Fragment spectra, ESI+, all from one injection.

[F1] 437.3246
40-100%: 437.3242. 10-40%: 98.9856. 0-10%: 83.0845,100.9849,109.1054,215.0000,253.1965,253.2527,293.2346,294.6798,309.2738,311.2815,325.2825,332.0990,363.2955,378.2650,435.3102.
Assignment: Best ion formula, uncertain: C24H46NaO5+. Another ion of the same compound would help confirm this. RT 7.7 min.

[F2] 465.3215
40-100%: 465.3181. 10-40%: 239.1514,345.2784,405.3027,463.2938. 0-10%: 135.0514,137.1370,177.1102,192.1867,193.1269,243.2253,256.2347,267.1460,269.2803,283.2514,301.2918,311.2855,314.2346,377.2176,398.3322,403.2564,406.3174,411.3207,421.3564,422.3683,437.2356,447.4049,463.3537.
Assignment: Best ion formula, uncertain: C27H45O6+. This scan alone may not settle the call. RT 7.7 min.

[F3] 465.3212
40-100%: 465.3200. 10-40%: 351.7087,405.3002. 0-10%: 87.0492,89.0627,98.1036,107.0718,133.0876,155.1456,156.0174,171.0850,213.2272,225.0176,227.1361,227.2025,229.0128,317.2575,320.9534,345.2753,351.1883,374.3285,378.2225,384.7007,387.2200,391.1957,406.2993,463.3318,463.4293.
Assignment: Best ion formula, uncertain: C27H45O6+. RT 7.8 min.

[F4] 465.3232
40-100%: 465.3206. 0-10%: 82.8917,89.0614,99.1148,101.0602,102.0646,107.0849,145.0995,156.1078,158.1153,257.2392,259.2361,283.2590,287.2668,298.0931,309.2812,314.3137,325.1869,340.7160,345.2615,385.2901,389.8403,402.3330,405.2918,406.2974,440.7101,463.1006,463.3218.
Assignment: Best ion formula, uncertain: C27H45O6+. This scan alone may not settle the call. RT 7.8 min.

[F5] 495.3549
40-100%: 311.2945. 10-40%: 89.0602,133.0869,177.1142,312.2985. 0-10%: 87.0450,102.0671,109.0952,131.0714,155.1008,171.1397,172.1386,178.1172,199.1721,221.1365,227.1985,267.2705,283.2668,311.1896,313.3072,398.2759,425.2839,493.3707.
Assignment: Best ion formula, uncertain: C24H52N2O6P+. This scan alone may not settle the call. Estimated probability 0.81. RT 7.9 min.
Peak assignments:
  311.2945 C20H39O2+ (loss of C4H13N2O4P)

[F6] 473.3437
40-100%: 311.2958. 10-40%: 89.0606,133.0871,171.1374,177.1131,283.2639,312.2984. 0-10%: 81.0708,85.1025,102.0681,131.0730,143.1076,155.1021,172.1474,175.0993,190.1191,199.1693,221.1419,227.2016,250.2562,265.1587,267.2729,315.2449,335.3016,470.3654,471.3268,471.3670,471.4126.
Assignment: Best ion formula, uncertain: C26H49O7+. This scan alone may not settle the call. Estimated probability 0.72. RT 7.9 min.
Peak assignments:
  171.1374 C10H19O2+
  199.1693 C12H23O2+
  283.2639 C18H35O2+ (loss of C8H14O5)
  311.2958 C20H39O2+ (loss of C6H10O5)
Chance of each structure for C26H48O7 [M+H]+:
  2,2-dicyclohexyl-1,4,7,10,13,16,19-heptaoxacyclohenicosane, C1CCC(C2(C3CCCCC3)COCCOCCOCCOCCOCCOCCO2)CC1, p=0.27
  none of these, p=0.73

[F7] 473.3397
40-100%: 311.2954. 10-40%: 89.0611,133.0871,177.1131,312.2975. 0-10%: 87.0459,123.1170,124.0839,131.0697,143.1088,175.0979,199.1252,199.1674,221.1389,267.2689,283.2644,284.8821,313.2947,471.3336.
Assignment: Best ion formula, uncertain: C28H45N2O4+. This scan alone may not settle the call. Estimated probability 0.70. RT 7.9 min.
Peak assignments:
  267.2689 C18H35O+
  311.2954 C20H39O2+ (loss of C8H6N2O2)

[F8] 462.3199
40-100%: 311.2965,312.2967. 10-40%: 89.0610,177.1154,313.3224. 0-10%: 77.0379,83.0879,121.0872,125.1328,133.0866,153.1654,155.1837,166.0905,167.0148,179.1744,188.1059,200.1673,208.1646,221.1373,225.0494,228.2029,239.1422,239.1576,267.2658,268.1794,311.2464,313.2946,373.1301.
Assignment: Best ion formula, uncertain: C27H44NO5+. This scan alone may not settle the call. RT 8.0 min.

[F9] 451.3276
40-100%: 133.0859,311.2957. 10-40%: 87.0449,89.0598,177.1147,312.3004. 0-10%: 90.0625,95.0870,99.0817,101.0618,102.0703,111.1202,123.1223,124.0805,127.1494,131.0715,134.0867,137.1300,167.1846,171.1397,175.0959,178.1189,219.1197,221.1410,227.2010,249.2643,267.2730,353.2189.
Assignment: Fragments with one fitting formula: 89.0598 C4H9O2+, 87.0449 C4H7O2+. Formula candidates: C23H47O8+ (score 0.32, explains 59%). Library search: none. RT 8.0 min.

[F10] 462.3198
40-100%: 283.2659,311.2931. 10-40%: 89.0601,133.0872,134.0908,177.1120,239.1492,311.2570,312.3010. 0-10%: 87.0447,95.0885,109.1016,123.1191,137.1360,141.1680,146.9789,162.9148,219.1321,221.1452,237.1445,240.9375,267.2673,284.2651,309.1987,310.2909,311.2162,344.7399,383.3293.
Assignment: Best ion formula, uncertain: C27H44NO5+. Estimated probability 0.57. RT 8.0 min.
Peak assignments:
  87.0447 C4H7O2+
  109.1016 C8H13+
  267.2673 C18H35O+ (loss of C9H9NO4)
  311.2570 C19H35O3+ (loss of C8H9NO2)
  311.2931 C20H39O2+ (loss of C7H5NO3)
Chance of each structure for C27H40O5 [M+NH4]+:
  CC1COC2(OC3CC4C5CCC6CC(O)CCC6(C)C5CC(=O)C4(C)C3C2C)C(=O)C1, p=0.13
  Nummularogenin, CC1CCC2(OC1)OC1CC3C4CCC5CC(O)C(=O)CC5(C)C4CC(=O)C3(C)C1C2C, p=0.09
  CC1CCC2(OC1)OC1CC3C4CCC5CC(O)CCC5(C)C4C(=O)C(=O)C3(C)C1C2C, p=0.08
  CC1COC2(OC3CC4C5CC(=O)C6CC(O)CCC6(C)C5CCC4(C)C3C2C)C(=O)C1, p=0.06
  none of these, p=0.64

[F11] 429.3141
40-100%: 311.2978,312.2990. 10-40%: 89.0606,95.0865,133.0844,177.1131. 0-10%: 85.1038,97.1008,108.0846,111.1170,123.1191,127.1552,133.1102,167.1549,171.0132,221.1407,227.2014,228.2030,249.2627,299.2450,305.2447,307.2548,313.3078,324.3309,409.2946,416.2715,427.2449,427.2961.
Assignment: Fragments with one fitting formula: 167.1549 C10H19N2+, 111.1170 C8H15+, 97.1008 C7H13+, 89.0606 C4H9O2+. No confident formula. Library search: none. RT 8.0 min.

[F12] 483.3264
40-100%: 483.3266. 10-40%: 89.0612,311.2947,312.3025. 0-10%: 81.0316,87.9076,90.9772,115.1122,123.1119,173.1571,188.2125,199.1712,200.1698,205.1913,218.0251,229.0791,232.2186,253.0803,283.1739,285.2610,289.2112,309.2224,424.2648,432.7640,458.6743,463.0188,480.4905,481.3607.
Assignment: Best ion formula, uncertain: C25H48NaO7+. Another ion of the same compound would help confirm this. RT 8.0 min.

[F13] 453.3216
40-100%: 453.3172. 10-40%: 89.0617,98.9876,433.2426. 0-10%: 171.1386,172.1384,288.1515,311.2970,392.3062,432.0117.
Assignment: Best ion formula, uncertain: C26H45O6+. This scan alone may not settle the call. RT 8.1 min.

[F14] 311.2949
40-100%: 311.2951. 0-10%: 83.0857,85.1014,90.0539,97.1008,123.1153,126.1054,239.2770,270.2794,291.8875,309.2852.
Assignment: Best ion formula, uncertain: C20H39O2+. This scan alone may not settle the call. RT 8.1 min.

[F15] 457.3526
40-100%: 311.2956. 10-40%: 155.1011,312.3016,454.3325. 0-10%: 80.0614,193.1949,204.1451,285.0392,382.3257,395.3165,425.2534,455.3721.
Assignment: Best ion formula, uncertain: C26H49O6+. This scan alone may not settle the call. Estimated probability 0.86. RT 8.1 min.
Peak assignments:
  193.1949 C14H25+
  311.2956 C20H39O2+ (loss of C6H10O4)
  395.3165 C24H43O4+ (loss of C2H6O2)

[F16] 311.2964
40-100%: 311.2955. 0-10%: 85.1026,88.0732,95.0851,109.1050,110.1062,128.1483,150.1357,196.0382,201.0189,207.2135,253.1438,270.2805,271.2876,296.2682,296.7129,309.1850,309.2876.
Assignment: Best ion formula, uncertain: C20H39O2+. This scan alone may not settle the call. RT 8.1 min.

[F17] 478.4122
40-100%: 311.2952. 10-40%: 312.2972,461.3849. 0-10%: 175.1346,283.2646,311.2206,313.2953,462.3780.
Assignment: The ion is C26H56NO6+. Much of the strong signal is not assigned to this ion. RT 8.2 min.

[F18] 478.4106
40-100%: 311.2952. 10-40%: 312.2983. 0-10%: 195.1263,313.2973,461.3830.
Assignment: The ion is C26H56NO6+. Much of the strong signal is not assigned to this ion. RT 8.2 min.

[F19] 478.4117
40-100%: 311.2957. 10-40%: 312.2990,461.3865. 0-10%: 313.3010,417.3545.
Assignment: The ion is C26H56NO6+. Much of the strong signal is not assigned to this ion. RT 8.2 min.

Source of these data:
Source: Homo sapiens
Acquired on: maXis
Study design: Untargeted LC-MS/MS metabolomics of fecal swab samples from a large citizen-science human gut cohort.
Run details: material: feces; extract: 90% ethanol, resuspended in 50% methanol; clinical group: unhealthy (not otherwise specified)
Project: AmericanGut3K dataset
MassIVE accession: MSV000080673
